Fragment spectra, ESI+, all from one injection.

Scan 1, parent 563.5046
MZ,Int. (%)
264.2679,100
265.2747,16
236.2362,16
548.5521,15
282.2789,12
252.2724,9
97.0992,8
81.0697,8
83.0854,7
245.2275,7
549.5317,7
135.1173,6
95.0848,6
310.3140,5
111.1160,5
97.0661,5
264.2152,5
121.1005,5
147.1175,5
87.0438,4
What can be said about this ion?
Best ion formula, uncertain: C36H67O4+. This scan alone may not settle the call. Some main peaks are unassigned, so the spectrum may be mixed. Elutes at 9.1 min.

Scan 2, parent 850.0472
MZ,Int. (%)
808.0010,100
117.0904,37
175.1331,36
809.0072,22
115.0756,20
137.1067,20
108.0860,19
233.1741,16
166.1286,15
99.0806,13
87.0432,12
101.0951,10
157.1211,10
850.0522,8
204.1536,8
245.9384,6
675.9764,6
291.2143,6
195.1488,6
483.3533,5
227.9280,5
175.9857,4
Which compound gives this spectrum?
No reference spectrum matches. No formula scored well. By mass alone: 137.1067 C8H13N2+, 117.0904 C6H13O2+, 115.0756 C6H11O2+, 99.0806 C6H11O+. Elutes at 9.1 min.

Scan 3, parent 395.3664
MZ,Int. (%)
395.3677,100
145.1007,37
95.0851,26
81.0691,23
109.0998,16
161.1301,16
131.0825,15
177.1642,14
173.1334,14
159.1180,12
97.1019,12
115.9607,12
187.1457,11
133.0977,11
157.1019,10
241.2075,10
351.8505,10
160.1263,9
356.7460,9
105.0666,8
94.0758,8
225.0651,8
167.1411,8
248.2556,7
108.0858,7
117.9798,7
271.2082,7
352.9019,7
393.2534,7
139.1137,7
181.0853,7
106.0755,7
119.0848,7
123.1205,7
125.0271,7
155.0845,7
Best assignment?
Best ion formula, uncertain: C29H47+. This scan alone may not settle the call. Elutes at 9.2 min.

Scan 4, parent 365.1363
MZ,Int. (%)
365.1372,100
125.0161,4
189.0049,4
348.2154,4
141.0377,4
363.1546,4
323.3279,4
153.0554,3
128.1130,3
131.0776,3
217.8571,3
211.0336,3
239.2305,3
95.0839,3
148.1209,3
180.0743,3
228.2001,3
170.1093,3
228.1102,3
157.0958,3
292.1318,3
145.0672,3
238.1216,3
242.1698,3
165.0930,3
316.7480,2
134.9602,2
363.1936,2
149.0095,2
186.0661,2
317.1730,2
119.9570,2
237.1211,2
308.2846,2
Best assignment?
Best ion formula, uncertain: C20H22NaO5+. This scan alone may not settle the call. Elutes at 9.2 min.

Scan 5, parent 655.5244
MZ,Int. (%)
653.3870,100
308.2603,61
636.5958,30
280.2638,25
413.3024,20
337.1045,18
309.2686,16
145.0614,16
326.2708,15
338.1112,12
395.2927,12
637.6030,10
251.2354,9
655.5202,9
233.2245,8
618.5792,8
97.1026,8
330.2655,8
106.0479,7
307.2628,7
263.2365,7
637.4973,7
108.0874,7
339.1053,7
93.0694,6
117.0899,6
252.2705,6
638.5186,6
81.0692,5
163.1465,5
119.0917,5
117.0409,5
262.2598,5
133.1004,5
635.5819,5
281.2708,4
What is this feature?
Best ion formula, uncertain: C37H71N2O7+. This scan alone may not settle the call. Elutes at 9.3 min.

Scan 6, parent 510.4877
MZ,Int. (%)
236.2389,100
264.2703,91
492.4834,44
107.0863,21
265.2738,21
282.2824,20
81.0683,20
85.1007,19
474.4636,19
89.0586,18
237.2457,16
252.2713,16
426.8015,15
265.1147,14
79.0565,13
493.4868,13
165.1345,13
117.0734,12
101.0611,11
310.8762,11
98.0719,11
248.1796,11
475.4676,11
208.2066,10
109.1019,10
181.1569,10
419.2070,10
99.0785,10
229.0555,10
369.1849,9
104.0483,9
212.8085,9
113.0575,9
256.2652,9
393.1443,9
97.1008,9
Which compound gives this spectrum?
Ion formula C32H64NO3+; adduct and structure open. Elutes at 9.3 min.

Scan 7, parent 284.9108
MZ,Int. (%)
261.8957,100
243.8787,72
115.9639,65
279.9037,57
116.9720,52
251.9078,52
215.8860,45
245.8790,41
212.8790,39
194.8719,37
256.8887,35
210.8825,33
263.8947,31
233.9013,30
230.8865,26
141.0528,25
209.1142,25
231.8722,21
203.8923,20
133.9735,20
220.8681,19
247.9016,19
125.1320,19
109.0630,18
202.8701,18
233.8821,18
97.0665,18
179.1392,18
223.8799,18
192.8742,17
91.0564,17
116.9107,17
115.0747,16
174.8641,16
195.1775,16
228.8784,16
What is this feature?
Reads as inorganic or metal-containing ion. (p = 0.65). Elutes at 9.3 min.

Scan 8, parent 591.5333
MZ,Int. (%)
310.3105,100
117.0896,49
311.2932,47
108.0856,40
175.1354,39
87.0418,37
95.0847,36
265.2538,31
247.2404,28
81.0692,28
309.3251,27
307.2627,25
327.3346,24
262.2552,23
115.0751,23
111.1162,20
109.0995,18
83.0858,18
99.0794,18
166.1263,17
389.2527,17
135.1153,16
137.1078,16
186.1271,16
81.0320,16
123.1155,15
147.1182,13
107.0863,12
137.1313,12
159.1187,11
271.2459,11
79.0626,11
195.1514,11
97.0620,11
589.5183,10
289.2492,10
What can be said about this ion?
Best ion formula, uncertain: C38H71O4+. This scan alone may not settle the call. Elutes at 9.3 min.

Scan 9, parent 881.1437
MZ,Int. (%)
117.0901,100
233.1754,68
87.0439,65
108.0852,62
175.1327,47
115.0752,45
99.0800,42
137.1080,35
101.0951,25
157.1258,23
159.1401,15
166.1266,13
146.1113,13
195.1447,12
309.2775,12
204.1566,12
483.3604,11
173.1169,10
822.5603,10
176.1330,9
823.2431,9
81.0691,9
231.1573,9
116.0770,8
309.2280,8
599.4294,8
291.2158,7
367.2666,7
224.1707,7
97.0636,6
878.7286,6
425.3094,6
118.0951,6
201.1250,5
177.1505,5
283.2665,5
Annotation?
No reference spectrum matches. No formula scored well. By mass alone: 173.1169 C9H17O3+, 115.0752 C6H11O2+, 99.0800 C6H11O+, 87.0439 C4H7O2+. Elutes at 9.3 min.

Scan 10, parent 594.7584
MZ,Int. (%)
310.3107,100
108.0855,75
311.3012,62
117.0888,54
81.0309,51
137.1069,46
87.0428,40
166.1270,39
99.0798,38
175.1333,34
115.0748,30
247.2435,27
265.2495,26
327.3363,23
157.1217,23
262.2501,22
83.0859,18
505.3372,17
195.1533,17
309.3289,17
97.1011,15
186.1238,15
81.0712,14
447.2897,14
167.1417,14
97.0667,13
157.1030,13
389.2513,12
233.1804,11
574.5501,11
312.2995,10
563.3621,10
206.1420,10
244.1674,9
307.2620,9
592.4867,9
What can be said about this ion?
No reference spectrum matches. No formula scored well. By mass alone: 157.1217 C9H17O2+, 137.1069 C8H13N2+, 115.0748 C6H11O2+, 99.0798 C6H11O+, 97.1011 C7H13+, 83.0859 C6H11+. Elutes at 9.4 min.

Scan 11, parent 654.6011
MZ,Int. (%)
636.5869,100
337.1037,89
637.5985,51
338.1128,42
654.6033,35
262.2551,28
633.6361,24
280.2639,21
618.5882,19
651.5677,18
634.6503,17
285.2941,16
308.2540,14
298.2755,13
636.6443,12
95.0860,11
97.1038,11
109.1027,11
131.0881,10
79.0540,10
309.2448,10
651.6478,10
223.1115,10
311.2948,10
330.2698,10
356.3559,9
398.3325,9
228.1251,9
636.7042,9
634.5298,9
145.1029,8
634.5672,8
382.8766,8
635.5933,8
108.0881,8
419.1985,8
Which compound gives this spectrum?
Best ion formula, uncertain: C40H80NO5+. This scan alone may not settle the call. Elutes at 9.4 min.

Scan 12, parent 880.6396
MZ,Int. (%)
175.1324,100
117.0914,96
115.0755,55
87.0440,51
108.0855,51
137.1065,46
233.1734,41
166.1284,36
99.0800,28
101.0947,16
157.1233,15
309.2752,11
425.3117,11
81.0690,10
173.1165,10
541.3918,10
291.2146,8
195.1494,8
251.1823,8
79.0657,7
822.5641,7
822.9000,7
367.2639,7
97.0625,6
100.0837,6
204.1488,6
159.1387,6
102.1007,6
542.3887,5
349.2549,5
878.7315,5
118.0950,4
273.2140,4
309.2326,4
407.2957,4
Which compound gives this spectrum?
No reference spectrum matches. No formula scored well. By mass alone: 115.0755 C6H11O2+, 99.0800 C6H11O+, 87.0440 C4H7O2+. Elutes at 9.4 min.

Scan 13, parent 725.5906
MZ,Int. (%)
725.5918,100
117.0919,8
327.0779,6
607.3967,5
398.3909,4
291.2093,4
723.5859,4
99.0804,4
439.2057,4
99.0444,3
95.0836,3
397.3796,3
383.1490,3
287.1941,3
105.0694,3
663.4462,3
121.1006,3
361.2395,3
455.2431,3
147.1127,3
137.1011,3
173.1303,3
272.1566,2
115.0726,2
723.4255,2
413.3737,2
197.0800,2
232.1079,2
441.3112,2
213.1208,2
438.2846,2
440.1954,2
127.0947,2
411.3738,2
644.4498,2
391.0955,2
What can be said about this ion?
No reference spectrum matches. No formula scored well. By mass alone: 147.1127 C6H15N2O2+, 121.1006 C9H13+, 105.0694 C8H9+, 99.0804 C6H11O+, 99.0444 C5H7O2+. Elutes at 9.4 min.

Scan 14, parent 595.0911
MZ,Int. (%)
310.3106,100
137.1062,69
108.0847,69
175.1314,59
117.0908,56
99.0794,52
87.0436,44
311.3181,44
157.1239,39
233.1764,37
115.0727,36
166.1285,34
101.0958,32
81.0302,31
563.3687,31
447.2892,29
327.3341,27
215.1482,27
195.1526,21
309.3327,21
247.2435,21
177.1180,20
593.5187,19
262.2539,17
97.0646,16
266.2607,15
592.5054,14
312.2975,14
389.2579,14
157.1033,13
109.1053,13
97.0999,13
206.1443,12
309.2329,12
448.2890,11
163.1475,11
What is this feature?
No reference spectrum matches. No formula scored well. By mass alone: 163.1475 C12H19+, 117.0908 C6H13O2+, 101.0958 C6H13O+, 97.0646 C6H9O+, 87.0436 C4H7O2+. Elutes at 9.4 min.

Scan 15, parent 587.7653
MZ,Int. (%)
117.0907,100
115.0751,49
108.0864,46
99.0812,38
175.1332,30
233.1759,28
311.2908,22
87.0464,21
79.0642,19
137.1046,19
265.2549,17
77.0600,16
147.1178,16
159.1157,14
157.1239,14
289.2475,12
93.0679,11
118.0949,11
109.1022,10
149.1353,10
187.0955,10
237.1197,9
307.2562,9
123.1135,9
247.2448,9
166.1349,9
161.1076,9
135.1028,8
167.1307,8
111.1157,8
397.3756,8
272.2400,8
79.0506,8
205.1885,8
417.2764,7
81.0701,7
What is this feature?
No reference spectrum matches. No formula scored well. By mass alone: 117.0907 C6H13O2+, 115.0751 C6H11O2+, 81.0701 C6H9+, 77.0600 C3H9O2+. Elutes at 9.4 min.

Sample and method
Organism or sample type: Homo sapiens
Acquired on: maXis
Study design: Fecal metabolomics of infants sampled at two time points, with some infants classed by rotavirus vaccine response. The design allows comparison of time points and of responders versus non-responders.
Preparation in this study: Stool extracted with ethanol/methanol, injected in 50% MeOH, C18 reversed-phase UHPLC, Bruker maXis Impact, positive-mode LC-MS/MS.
Material: stool
Recent antibiotic use: <6 months
Extract: ethanol extraction
Title: CMI - UVA Fecal Metabolomics 10.11.2018
